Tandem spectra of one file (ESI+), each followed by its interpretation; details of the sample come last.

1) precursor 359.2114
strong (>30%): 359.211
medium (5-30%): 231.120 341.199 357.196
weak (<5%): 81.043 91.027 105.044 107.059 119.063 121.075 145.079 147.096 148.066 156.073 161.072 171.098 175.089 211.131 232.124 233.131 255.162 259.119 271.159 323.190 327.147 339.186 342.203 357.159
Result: Tentative composition C22H28N2NaO+. Another ion of the same compound would help confirm this. Eluted at 3.6 min.

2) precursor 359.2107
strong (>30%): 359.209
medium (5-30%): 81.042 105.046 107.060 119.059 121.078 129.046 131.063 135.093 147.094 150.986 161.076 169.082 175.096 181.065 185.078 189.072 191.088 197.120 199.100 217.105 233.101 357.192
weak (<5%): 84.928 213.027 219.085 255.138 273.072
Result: By mass alone: 107.060 C6H7N2+. Eluted at 3.1 min.

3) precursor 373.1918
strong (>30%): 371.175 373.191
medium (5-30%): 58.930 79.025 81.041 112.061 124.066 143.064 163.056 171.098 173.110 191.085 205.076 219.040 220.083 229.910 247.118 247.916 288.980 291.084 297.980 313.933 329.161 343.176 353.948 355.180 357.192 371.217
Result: Tentative composition C24H25N2O2+. Eluted at 3.7 min.

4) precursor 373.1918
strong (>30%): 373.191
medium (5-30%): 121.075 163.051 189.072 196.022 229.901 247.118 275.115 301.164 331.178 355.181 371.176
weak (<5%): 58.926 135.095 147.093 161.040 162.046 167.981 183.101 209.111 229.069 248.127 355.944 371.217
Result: Neutral losses: H2O to 355.181. By mass alone: 121.075 C7H9N2+. Eluted at 3.1 min.

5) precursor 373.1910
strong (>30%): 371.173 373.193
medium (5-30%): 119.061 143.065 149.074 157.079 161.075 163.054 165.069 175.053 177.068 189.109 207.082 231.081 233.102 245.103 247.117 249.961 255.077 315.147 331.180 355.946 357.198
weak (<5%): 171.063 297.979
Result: Neutral losses: C2H2O to 331.180. By mass alone: 119.061 C7H7N2+. Eluted at 3.0 min.

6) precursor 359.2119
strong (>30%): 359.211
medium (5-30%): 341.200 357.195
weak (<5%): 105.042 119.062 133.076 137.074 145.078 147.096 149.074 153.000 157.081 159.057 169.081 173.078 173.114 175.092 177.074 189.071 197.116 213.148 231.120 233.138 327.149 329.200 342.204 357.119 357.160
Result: Neutral losses: H2O to 341.200. By mass alone: 133.076 C8H9N2+. Formula candidates: C16H31N4O3S+ (48% of fragment height). Eluted at 3.5 min.

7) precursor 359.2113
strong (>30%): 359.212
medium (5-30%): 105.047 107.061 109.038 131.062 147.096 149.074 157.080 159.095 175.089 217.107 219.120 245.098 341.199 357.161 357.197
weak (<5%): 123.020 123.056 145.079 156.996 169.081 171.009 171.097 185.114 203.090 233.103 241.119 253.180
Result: Neutral losses: H2O to 341.199. By mass alone: 123.056 C6H7N2O+, 107.061 C6H7N2+. Eluted at 3.2 min.

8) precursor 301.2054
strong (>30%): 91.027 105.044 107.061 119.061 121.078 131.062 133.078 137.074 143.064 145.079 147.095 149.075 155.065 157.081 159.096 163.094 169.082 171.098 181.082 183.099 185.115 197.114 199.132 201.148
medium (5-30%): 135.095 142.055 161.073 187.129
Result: No confident match or formula. Eluted at 3.6 min.

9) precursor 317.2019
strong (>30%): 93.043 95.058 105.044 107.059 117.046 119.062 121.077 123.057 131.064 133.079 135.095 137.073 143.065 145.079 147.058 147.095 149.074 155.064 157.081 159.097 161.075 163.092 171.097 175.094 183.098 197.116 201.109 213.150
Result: Unassigned. Eluted at 3.7 min.

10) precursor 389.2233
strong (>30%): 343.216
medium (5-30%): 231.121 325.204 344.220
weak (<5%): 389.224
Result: Formula candidates: C25H29N2O2+ (44% of fragment height). If right, neutral C25H28N2O2, [M+H]+. Eluted at 3.7 min.

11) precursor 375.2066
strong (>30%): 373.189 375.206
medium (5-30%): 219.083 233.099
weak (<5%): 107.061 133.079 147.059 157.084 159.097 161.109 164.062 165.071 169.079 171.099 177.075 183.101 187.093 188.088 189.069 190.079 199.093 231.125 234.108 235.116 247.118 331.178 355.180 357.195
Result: Neutral losses: H2O to 357.195. By mass alone: 107.061 C6H7N2+. Eluted at 2.8 min.

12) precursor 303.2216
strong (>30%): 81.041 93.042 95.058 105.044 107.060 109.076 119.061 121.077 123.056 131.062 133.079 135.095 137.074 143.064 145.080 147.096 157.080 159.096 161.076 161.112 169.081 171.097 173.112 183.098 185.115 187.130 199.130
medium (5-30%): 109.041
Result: Unknown. Eluted at 3.4 min.

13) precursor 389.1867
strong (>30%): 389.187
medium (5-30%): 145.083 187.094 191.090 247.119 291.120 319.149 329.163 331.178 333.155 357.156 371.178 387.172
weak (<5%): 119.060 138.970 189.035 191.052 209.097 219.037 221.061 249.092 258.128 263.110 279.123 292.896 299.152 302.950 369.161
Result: Tentative composition C24H25N2O3+. Eluted at 2.8 min.

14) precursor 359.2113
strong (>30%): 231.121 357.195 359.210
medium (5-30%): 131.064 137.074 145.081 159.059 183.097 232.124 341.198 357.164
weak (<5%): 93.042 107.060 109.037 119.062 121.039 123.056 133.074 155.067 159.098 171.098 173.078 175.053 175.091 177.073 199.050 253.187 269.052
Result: Formula candidates: C16H31N4O3S+ (50% of fragment height). If right, neutral C16H30N4O3S, [M+H]+. Under C16H31N4O3S+: main product ions: 177.073 C11H13S+, 175.053 C6H11N2O2S+, 159.059 C6H11N2OS+, 137.074 C4H13N2OS+, 131.064 C5H11N2S+, 123.056 C6H7N2O+, 121.039 C6H5N2O+, 107.060 C6H7N2+. Eluted at 3.6 min.

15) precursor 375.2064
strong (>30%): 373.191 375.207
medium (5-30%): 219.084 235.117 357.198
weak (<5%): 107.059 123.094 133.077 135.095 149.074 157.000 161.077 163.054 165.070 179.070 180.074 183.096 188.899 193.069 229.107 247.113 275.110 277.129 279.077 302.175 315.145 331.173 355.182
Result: Formula candidates: C24H27N2O2+ (27% of fragment height). Eluted at 2.8 min.

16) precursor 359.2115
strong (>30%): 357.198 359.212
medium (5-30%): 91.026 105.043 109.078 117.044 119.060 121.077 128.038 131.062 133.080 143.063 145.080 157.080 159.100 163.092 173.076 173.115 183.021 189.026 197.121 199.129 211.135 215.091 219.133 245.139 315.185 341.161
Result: By mass alone: 121.077 C7H9N2+, 119.060 C7H7N2+, 117.044 C7H5N2+. Eluted at 2.9 min.

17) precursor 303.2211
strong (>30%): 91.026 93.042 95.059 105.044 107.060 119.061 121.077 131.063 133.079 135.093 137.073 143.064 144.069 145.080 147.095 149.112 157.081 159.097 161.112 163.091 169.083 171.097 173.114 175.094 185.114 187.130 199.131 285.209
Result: Neutral losses: H2O to 285.209. Eluted at 3.4 min.

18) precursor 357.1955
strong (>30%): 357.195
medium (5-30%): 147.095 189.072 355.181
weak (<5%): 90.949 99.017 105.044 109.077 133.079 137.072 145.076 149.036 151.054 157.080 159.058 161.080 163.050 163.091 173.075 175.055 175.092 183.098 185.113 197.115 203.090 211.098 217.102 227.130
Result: By mass alone: 145.076 C9H9N2+. Eluted at 3.3 min.

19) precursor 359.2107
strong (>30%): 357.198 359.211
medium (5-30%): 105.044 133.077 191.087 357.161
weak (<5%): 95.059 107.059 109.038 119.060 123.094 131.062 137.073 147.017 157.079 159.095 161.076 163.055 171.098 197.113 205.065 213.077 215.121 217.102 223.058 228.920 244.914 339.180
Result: By mass alone: 119.060 C7H7N2+, 105.044 C6H5N2+. Eluted at 3.1 min.

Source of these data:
Instrument: maXis
Study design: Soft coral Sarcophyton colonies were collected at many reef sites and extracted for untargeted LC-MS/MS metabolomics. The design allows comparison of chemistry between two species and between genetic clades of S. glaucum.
Extract: dichloromethane-methanol (1:1)
Run type: standard
Method: C18 reverse phase, ESI positive, maXis
Project: Sarcophyton coral samples from Palau
